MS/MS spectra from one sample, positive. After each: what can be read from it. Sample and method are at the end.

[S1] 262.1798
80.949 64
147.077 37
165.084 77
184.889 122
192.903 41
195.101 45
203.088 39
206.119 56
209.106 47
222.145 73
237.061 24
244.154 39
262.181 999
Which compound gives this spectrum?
Best ion formula, uncertain: C16H24NO2+. This scan alone may not settle the call. tR 12.4 min.

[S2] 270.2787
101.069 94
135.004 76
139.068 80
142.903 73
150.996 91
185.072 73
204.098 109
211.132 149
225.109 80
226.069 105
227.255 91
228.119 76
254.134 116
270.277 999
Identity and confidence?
Best ion formula, uncertain: C17H36NO+. This scan alone may not settle the call. tR 12.4 min.

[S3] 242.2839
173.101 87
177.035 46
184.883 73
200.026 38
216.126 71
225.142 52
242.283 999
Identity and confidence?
Composition C16H36N+; not identified further. tR 12.4 min.

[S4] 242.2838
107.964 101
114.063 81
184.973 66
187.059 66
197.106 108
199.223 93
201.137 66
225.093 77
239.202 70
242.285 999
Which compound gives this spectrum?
Composition C16H36N+; not identified further. tR 12.5 min.

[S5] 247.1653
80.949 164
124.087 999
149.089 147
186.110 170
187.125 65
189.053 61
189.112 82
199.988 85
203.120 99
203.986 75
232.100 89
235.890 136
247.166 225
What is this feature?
Best ion formula, uncertain: C12H19N6+. This scan alone may not settle the call. tR 12.5 min.

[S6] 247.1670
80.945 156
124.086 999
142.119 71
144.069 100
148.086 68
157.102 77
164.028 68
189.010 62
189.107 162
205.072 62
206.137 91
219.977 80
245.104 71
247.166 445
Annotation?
Best ion formula, uncertain: C12H19N6+. This scan alone may not settle the call. tR 12.5 min.

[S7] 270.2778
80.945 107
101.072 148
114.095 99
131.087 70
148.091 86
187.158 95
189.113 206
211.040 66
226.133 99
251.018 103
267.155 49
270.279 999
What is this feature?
Best ion formula, uncertain: C17H36NO+. This scan alone may not settle the call. tR 12.5 min.

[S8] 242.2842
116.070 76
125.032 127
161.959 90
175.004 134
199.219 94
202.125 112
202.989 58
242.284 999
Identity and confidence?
Best ion formula, uncertain: C16H36N+. tR 12.6 min.

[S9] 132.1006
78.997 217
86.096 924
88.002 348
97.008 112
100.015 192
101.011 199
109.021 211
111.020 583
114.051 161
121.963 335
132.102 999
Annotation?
Mass differences fit CH2O2 to 86.096. Best ion formula, uncertain: C6H14NO2+. This scan alone may not settle the call. tR 12.6 min.

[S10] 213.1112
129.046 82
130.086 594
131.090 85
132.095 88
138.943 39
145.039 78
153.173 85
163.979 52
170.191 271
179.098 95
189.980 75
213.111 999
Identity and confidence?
No confident formula. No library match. tR 12.6 min.

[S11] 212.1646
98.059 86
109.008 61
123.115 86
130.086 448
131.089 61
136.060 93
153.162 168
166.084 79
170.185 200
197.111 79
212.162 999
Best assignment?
Composition C12H22NO2+; not identified further. This scan alone may not settle the call. tR 12.6 min.
Ranked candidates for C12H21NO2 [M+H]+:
1-cyclohexylpiperidine-2-carboxylic acid, O=C(O)C1CCCCN1C1CCCCC1, p=22%
1-(cyclohexylamino)cyclopentane-1-carboxylic acid, O=C(O)C1(NC2CCCCC2)CCCC1, p=18%
cyclohexyl piperidine-2-carboxylate, O=C(OC1CCCCC1)C1CCCCN1, p=4%
not listed, p=56%

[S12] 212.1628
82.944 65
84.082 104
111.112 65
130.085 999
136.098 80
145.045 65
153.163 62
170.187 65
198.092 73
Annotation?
Composition C12H22NO2+; not identified further. This scan alone may not settle the call. tR 12.6 min.
Ranked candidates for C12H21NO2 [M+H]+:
1-cyclohexylpiperidine-2-carboxylic acid, O=C(O)C1CCCCN1C1CCCCC1, p=19%
1-(cyclohexylamino)cyclopentane-1-carboxylic acid, O=C(O)C1(NC2CCCCC2)CCCC1, p=16%
cyclohexyl piperidine-2-carboxylate, O=C(OC1CCCCC1)C1CCCCN1, p=4%
not listed, p=61%

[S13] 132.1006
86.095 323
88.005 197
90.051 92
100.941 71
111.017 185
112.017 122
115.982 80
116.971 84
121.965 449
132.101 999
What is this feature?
Mass differences fit CH2O2 to 86.095. No confident formula. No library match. tR 12.7 min.

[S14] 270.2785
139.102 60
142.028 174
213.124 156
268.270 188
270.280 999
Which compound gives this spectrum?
Best ion formula, uncertain: C17H36NO+. This scan alone may not settle the call. tR 12.7 min.

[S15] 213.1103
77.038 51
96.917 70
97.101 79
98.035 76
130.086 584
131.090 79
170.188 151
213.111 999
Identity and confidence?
No confident formula. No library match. tR 12.7 min.

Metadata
Acquired on: maXis
Run type: blank
Project: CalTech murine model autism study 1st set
